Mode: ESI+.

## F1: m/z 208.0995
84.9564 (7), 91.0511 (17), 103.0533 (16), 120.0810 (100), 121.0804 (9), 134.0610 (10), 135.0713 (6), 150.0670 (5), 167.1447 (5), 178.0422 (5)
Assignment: Formula candidates: C8H18NO3S+ 0.20. It comes off at 181 s.

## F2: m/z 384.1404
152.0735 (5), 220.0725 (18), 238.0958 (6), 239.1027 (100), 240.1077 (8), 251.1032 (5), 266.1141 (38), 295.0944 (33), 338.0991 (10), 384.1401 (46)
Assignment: Mass differences fit C2H6O to 338.0991. Formula candidates: C16H22N3O8+ 0.77; C14H27NO9P+ 0.11. Top candidate: [M+H]+ of C16H21N3O8. Assuming C16H22N3O8+: peaks explained: 338.0991 C14H16N3O7+, 295.0944 C13H15N2O6+, 266.1141 C12H16N3O4+, 251.1032 C12H15N2O4+, 239.1027 C11H15N2O4+, 220.0725 C10H10N3O3+. It comes off at 212 s.

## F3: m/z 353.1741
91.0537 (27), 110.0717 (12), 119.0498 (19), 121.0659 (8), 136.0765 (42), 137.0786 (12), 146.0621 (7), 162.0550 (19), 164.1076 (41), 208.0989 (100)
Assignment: Formula candidates: C14H29N2O6S+ 0.11. It comes off at 210 s.

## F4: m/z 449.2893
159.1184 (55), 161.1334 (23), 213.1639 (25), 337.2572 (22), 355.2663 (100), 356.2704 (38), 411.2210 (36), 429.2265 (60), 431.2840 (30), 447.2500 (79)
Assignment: Best ion formula, uncertain: C24H42NaO6+. This ion alone may not settle the call. Estimated probability 0.55. It comes off at 308 s.
Peak assignments: 159.1184: C12H15+ | 161.1334: C12H17+ | 337.2572: C17H37O6+

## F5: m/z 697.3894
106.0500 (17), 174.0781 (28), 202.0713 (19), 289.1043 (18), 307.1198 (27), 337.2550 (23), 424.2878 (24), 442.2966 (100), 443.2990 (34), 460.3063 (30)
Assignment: Small ions: 106.0500 C3H8NO3+. It comes off at 278 s.

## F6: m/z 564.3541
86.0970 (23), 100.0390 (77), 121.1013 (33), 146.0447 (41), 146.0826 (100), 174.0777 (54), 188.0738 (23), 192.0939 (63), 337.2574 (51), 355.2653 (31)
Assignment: Small ions: 86.0970 C5H12N+. Commonly read as 86.0970 (leucine or isoleucine immonium), though other structures fit. It comes off at 342 s.

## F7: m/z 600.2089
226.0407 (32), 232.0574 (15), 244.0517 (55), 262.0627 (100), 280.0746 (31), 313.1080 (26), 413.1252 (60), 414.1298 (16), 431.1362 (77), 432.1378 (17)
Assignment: Formula candidates: C30H34NO12+ 0.18. It comes off at 178 s.

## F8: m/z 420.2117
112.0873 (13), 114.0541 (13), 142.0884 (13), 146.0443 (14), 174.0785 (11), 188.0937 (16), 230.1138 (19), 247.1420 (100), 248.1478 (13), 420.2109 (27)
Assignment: Small ions: 142.0884 C7H12NO2+. It comes off at 167 s.

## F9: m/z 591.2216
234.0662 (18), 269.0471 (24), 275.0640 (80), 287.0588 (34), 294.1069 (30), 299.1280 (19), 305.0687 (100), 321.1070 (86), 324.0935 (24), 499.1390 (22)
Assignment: Unassigned. It comes off at 189 s.

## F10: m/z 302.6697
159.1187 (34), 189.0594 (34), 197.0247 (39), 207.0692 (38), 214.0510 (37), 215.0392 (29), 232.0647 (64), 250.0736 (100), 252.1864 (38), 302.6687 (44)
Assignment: No confident match or formula. It comes off at 247 s.

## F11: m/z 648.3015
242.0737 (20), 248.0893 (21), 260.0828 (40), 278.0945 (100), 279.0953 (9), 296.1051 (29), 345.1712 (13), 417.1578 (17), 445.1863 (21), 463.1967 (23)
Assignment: Formula candidates: C33H46NO12+ 0.14. It comes off at 226 s.

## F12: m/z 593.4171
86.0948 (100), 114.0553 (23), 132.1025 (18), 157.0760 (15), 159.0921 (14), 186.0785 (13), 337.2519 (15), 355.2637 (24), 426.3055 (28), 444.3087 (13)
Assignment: C33H57N2O7+; most likely C33H56N2O7 as [M+H]+. No structure assigned. A better scan would help confirm this. Estimated probability 0.92. It comes off at 307 s.
Peak assignments: 114.0553: C5H8NO2+ | 132.1025: C6H14NO2+ | 157.0760: C10H9N2+ | 159.0921: C10H11N2+ | 186.0785: C8H12NO4+ | 337.2519: C19H33N2O3+

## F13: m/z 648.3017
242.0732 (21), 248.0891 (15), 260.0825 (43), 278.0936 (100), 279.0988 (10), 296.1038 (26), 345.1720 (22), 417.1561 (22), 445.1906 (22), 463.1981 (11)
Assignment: Formula candidates: C33H46NO12+ 0.17. It comes off at 222 s.

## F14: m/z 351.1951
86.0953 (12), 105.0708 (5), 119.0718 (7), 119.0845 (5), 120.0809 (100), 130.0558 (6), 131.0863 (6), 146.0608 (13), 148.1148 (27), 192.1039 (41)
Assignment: Best ion formula, uncertain: C18H27N2O5+. Likely class: Carboxylic acids and derivatives. Estimated probability 0.52. It comes off at 279 s.
Peak assignments: 86.0953: C5H12N+ | 105.0708: C8H9+ | 119.0718: C5H11O3+ | 119.0845: C9H11+ | 120.0809: C8H10N+ | 131.0863: C10H11+ | 146.0608: C9H8NO+ | 192.1039: C11H14NO2+

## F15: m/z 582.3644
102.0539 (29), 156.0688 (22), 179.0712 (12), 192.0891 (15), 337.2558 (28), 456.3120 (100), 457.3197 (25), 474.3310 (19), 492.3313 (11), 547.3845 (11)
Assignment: Small ions: 102.0539 C4H8NO2+. It comes off at 313 s.

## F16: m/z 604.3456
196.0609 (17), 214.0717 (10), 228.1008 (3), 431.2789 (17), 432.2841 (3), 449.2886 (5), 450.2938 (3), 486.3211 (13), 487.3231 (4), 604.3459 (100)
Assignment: Formula candidates: C31H51NNaO9+ 0.23. It comes off at 342 s.

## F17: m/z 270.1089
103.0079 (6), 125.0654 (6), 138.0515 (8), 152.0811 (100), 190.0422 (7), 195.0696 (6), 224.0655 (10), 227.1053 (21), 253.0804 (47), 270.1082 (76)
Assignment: C9H17N3NaO5+; most likely C9H17N3O5 as [M+Na]+. No structure assigned. A better scan would help confirm this. Estimated probability 0.78. It comes off at 149 s.
Peak assignments: 224.0655: C7H11N3NaO4+ (C2H6O lost) | 253.0804: C9H14N2NaO5+ (NH3 lost) | 270.1082: C9H17N3NaO5+ precursor

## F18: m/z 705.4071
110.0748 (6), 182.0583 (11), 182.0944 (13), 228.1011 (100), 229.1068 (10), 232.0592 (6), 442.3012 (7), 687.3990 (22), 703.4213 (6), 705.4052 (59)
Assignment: Mass differences fit H2O to 687.3990. Formula candidates: C41H57N2O8+ 0.16. It comes off at 231 s.

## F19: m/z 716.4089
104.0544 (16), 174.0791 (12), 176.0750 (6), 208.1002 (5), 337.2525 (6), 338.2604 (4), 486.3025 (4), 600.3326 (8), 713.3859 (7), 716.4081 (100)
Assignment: Unknown. It comes off at 331 s.

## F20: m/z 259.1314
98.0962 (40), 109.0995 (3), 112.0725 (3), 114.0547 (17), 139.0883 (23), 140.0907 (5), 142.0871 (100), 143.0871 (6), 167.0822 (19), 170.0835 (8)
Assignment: C11H19N2O5+; most likely C11H18N2O5 as [M+H]+. No structure assigned. Likely class: Carboxylic acids and derivatives. Estimated probability 0.83. It comes off at 167 s.
Possible structures for C11H18N2O5 [M+H]+ (probability): 0.11 CCOC(=O)N1CCCC1C(=O)NC(C)C(=O)O (in silico) | 0.89 not listed
Peak assignments: 98.0962: C6H12N+ | 114.0547: C5H8NO2+ | 139.0883: C7H11N2O+ | 142.0871: C7H12NO2+ | 167.0822: C8H11N2O2+ (C3H8O3 lost) | 170.0835: C8H12NO3+ (C3H7NO2 lost)

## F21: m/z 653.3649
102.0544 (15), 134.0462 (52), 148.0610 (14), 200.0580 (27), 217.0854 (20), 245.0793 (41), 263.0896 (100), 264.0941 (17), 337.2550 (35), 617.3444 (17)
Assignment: Mass differences fit 2 H2O to 617.3444. Formula candidates: C33H53N2O11+ 0.66. Assuming C33H53N2O11+: main product ions: 617.3444 C33H49N2O9+, 337.2550 C24H33O+, 245.0793 C9H13N2O6+, 200.0580 C8H10NO5+, 148.0610 C5H10NO4+, 134.0462 C4H8NO4+, 102.0544 C4H8NO2+. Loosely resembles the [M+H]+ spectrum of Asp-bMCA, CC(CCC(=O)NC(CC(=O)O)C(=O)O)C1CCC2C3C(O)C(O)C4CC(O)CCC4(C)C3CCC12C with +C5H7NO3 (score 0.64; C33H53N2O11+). It comes off at 241 s.

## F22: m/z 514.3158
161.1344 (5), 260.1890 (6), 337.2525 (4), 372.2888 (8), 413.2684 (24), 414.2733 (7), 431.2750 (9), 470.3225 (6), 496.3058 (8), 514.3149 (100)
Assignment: Best ion formula, uncertain: C28H45NNaO6+. Estimated probability 0.52. It comes off at 281 s.
Peak assignments: 161.1344: C12H17+ | 260.1890: C13H26NO4+ | 431.2750: C24H40NaO5+ (C4H5NO lost) | 470.3225: C27H45NNaO4+ (CO2 lost) | 496.3058: C28H43NNaO5+ (H2O lost) | 514.3149: C28H45NNaO6+ precursor

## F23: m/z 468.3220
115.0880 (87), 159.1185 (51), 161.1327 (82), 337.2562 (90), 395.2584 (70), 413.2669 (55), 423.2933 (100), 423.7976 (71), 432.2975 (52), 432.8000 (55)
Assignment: Small ions: 115.0880 C5H11N2O+. It comes off at 340 s.

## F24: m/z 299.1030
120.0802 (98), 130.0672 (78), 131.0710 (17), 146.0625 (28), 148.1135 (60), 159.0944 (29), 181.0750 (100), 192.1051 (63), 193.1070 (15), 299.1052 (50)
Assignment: Small ions: 148.1135 C10H14N+. It comes off at 236 s.

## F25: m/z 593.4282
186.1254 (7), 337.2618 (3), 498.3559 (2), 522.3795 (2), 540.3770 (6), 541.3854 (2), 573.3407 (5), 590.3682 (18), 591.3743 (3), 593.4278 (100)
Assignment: Best ion formula, uncertain: C32H57N4O6+. A better scan would help confirm this. It comes off at 247 s.

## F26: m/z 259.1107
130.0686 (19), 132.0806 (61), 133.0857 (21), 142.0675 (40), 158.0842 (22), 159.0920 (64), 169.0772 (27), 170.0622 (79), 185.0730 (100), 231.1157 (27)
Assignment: Mass differences fit CO to 231.1157, C5H7NO3 to 130.0686. It comes off at 238 s.

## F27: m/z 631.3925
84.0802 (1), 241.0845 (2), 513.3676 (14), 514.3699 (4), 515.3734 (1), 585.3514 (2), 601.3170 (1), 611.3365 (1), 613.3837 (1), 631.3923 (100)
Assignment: C33H56N2NaO8+; most likely C33H56N2O8 as [M+Na]+. No structure assigned. This ion alone may not settle the call. Estimated probability 0.76. It comes off at 294 s.
Peak assignments: 84.0802: C5H10N+ | 585.3514: C31H50N2NaO7+ (C2H6O lost) | 613.3837: C33H54N2NaO7+ (H2O lost) | 631.3923: C33H56N2NaO8+ precursor

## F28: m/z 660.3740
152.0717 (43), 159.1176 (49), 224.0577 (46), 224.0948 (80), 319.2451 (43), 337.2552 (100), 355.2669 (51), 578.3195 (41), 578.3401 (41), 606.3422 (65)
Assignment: C36H54NO10+; most likely C36H53NO10 as [M+H]+. No structure assigned. Likely class: Steroids and steroid derivatives. Estimated probability 0.76. It comes off at 345 s.
Peak assignments: 152.0717: C8H10NO2+ | 159.1176: C12H15+ | 224.0577: C10H10NO5+ | 224.0948: C11H14NO4+ | 319.2451: C24H31+ | 337.2552: C24H33O+ | 355.2669: C24H35O2+ | 578.3195: C34H44NO7+ (C2H10O3 lost) | 578.3401: C31H48NO9+ (C5H6O lost) | 606.3422: C36H48NO7+ (3 H2O lost)

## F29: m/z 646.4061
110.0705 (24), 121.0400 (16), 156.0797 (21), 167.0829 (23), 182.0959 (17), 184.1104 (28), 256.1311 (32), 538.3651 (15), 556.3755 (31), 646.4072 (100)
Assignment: Formula candidates: C35H56N3O8+ 0.17. It comes off at 323 s.

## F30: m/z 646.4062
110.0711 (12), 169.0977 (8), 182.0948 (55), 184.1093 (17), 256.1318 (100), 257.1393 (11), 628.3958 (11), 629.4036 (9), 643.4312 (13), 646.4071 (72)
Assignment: Mass differences fit H2O to 628.3958. Formula candidates: C35H56N3O8+ 0.15. It comes off at 331 s.

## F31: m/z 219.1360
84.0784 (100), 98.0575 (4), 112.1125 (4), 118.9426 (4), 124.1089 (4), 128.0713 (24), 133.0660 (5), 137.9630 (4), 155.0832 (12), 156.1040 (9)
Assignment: The ion is C9H19N2O4+. A better scan would help confirm this. It comes off at 111 s.

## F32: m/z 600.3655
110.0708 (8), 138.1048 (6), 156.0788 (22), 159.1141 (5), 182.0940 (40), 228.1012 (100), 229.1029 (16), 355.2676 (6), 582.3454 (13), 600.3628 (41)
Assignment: Formula candidates: C33H50N3O7+ 0.20. It comes off at 310 s.

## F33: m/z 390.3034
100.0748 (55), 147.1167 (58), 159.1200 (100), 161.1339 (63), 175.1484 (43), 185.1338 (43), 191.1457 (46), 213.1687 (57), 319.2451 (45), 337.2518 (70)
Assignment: Best ion formula, uncertain: C24H40NO3+. Estimated probability 0.58. It comes off at 267 s.
Peak assignments: 100.0748: C5H10NO+ | 147.1167: C11H15+ | 161.1339: C12H17+ | 175.1484: C13H19+ | 185.1338: C14H17+ | 191.1457: C13H19O+ | 319.2451: C24H31+ (H9NO3 lost) | 337.2518: C24H33O+ (2 H2O + NH3 lost)

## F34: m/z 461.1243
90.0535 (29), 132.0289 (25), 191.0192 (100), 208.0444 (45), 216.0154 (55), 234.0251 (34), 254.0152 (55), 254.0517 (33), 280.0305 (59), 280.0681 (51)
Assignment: Formula candidates: C18H25N2O10S+ 0.11. It comes off at 192 s.

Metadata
Mass spectrometer: maXis
Study design: Synthetic mixtures of conjugated bile acids were made by coupling bile acids with amino acids and analysed by LC-MS/MS to build reference spectra. These standards support reverse metabolomics searches of public data. There are no biological groups to compare.
Run type: standard
Method: maXis Q-ToF LC-MS/MS
Material: synthetic conjugated bile acid mixture (bile acids CA, CDCA, DCA, HDCA, UDCA, muricholic acids with amino acids)
Data set: Synthetic Conjugated Bile Acid Mixtures qtof
Keywords: bile acids, synthesis, standards
